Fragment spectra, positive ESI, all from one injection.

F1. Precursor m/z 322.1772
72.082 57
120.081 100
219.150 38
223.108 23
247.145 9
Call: Likely Val-Phe-Gly, CC(C)C(N)C(=O)NC(Cc1ccccc1)C(=O)NCC(=O)O or a close isomer (C16H23N3O4, [M+H]+). (p = 0.73). RT = 1.5 min.
Fragment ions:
- 247.145: C14H19N2O2+ loss of C2H5NO2
- 223.108: C11H15N2O3+ loss of C5H9NO
- 219.150: C13H19N2O+ loss of C3H5NO3
- 120.081: C8H10N+
- 72.082: C4H10N+
Ranked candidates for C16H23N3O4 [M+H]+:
- Val-Phe-Gly, CC(C)C(N)C(=O)NC(Cc1ccccc1)C(=O)NCC(=O)O 0.73
- not listed 0.27

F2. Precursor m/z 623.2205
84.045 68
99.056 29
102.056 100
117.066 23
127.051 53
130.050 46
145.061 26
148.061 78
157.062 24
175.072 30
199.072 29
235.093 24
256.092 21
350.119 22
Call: Small ions: 157.062 C6H9N2O3+, 148.061 C5H10NO4+, 145.061 C5H9N2O3+, 130.050 C5H8NO3+, 127.051 C5H7N2O2+, 117.066 C4H9N2O2+, 102.056 C4H8NO2+, 99.056 C4H7N2O+, 84.045 C4H6NO+. RT = 0.8 min

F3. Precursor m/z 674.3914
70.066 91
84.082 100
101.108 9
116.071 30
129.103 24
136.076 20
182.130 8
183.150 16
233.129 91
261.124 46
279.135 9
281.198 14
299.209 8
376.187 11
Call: Ion formula probably C33H52N7O8+. (p = 0.71). RT = 2.2 min.
Fragment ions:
- 299.209: C14H27N4O3+
- 279.135: C14H19N2O4+
- 261.124: C14H17N2O3+
- 233.129: C13H17N2O2+
- 183.150: C10H19N2O+
- 182.130: C9H16N3O+
- 136.076: C8H10NO+
- 129.103: C6H13N2O+
- 116.071: C5H10NO2+
- 101.108: C5H13N2+
- 84.082: C5H10N+
- 70.066: C4H8N+
Ranked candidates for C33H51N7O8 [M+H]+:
- CC(NC(=O)C(N)CCCCN)C(=O)NC(C(=O)N1CCCC1C(=O)NC(Cc1ccc(O)cc1)C(=O)N1CCCC1C(=O)O)C(C)C (in silico) 0.13
- not listed 0.87

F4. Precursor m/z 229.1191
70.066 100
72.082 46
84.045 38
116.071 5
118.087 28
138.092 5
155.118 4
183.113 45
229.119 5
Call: [M+H]+ of C10H16N2O4; a weak lead is Pyroglutamylvaline, CC(C)C(NC(=O)C1CCC(=O)N1)C(=O)O or something close to it. (p = 0.55). RT = 1.9 min.
Fragment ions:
- 229.119: precursor
- 183.113: C9H15N2O2+ loss of CH2O2
- 155.118: C8H15N2O+ loss of C2H2O3
- 138.092: C8H12NO+ loss of C2H5NO3
- 118.087: C5H12NO2+ loss of C5H5NO2
- 116.071: C5H10NO2+ loss of C5H7NO2
- 84.045: C4H6NO+ loss of C6H11NO3
- 72.082: C4H10N+ loss of C6H7NO4
- 70.066: C4H8N+ loss of C6H9NO4
Ranked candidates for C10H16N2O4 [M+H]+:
- Pyroglutamylvaline, CC(C)C(NC(=O)C1CCC(=O)N1)C(=O)O 0.27
- 3-(3,6-dioxo-5-propan-2-ylpiperazin-2-yl)propanoic acid, CC(C)C1NC(=O)C(CCC(=O)O)NC1=O 0.04
- not listed 0.69

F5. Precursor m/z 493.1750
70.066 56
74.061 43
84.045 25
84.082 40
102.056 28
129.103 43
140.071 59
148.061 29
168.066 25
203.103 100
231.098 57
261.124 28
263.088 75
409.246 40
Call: Small ions: 168.066 C8H10NO3+, 148.061 C5H10NO4+, 140.071 C7H10NO2+, 129.103 C6H13N2O+, 102.056 C4H8NO2+, 84.082 C5H10N+, 84.045 C4H6NO+. Formula candidates: C23H30N2O8P+ (score 0.09, explains 79%). RT = 0.8 min

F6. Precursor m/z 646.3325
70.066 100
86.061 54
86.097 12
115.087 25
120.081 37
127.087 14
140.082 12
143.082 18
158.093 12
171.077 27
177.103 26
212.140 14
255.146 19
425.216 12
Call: Small ions: 171.077 C7H11N2O3+, 158.093 C6H12N3O2+, 143.082 C6H11N2O2+, 140.082 C6H10N3O+, 127.087 C6H11N2O+, 120.081 C8H10N+, 115.087 C5H11N2O+, 86.097 C5H12N+, 86.061 C4H8NO+. RT = 1.3 min

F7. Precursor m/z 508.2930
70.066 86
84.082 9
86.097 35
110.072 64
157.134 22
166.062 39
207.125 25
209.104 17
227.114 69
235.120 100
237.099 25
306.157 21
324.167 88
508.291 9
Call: Small ions: 157.134 C8H17N2O+, 110.072 C5H8N3+, 86.097 C5H12N+, 84.082 C5H10N+. RT = 1.2 min

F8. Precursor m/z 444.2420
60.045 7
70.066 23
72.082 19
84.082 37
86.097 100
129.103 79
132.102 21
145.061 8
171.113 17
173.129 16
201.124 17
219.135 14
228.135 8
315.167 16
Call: Small ions: 173.129 C8H17N2O2+, 171.113 C8H15N2O2+, 145.061 C5H9N2O3+, 132.102 C6H14NO2+, 129.103 C6H13N2O+, 86.097 C5H12N+, 84.082 C5H10N+. RT = 2.4 min

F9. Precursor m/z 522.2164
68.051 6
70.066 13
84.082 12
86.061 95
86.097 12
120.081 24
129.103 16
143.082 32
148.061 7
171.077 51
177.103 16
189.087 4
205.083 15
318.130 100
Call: Small ions: 171.077 C7H11N2O3+, 148.061 C5H10NO4+, 143.082 C6H11N2O2+, 129.103 C6H13N2O+, 120.081 C8H10N+, 86.097 C5H12N+, 86.061 C4H8NO+, 84.082 C5H10N+. RT = 2.4 min

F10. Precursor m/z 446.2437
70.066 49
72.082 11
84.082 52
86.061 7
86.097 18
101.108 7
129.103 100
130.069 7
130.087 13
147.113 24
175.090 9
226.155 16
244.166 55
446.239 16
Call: C19H36N5O5S+; most likely C19H35N5O5S as [M+H]+. No structure assigned. (p = 0.81). RT = 0.8 min.
Fragment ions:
- 244.166: C11H22N3O3+
- 226.155: C11H20N3O2+
- 175.090: C7H15N2OS+
- 147.113: C6H15N2O2+
- 130.087: C6H12NO2+
- 130.069: C6H12NS+
- 129.103: C6H13N2O+
- 101.108: C5H13N2+
- 86.097: C5H12N+
- 86.061: C4H8NO+
- 84.082: C5H10N+
- 72.082: C4H10N+
- 70.066: C4H8N+
Ranked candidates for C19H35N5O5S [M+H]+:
- CSCCC(N)C(=O)NC(C)C(=O)N1CCCC1C(=O)NC(CCCCN)C(=O)O (in silico) 0.07
- CSCCC(NC(=O)C(C)N)C(=O)N1CCCC1C(=O)NC(CCCCN)C(=O)O (in silico) 0.03
- not listed 0.90

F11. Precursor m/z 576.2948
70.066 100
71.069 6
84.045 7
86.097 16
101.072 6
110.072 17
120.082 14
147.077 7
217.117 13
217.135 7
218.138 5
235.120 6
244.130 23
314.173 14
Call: Small ions: 147.077 C5H11N2O3+, 120.082 C8H10N+, 110.072 C5H8N3+, 101.072 C4H9N2O+, 86.097 C5H12N+, 84.045 C4H6NO+. RT = 2.5 min

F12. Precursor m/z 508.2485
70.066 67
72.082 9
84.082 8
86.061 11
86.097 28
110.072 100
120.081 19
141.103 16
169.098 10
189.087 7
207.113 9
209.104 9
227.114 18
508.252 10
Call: Small ions: 169.098 C8H13N2O2+, 141.103 C7H13N2O+, 120.081 C8H10N+, 110.072 C5H8N3+, 86.097 C5H12N+, 86.061 C4H8NO+, 84.082 C5H10N+. RT = 2.1 min

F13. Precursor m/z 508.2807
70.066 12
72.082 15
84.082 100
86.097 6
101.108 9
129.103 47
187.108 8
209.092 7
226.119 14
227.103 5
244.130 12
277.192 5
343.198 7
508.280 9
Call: Small ions: 129.103 C6H13N2O+, 101.108 C5H13N2+, 86.097 C5H12N+, 84.082 C5H10N+. RT = 1.6 min

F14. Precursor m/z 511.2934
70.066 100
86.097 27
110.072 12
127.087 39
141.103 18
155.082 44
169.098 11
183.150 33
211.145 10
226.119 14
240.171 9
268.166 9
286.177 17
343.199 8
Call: Small ions: 169.098 C8H13N2O2+, 155.082 C7H11N2O2+, 141.103 C7H13N2O+, 127.087 C6H11N2O+, 110.072 C5H8N3+, 86.097 C5H12N+. RT = 1.9 min

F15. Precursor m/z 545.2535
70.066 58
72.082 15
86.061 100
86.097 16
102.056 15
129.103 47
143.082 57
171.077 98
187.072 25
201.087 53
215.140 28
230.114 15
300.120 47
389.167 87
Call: Small ions: 171.077 C7H11N2O3+, 143.082 C6H11N2O2+, 129.103 C6H13N2O+, 102.056 C4H8NO2+, 86.097 C5H12N+, 86.061 C4H8NO+, 72.082 C4H10N+. RT = 1.1 min

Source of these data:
Mass spectrometer: Q Exactive
Treatment: chemical mixture added
Method: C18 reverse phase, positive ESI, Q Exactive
Time: 24 h
Extract: methanol-water 1:1
Run type: medium control
Data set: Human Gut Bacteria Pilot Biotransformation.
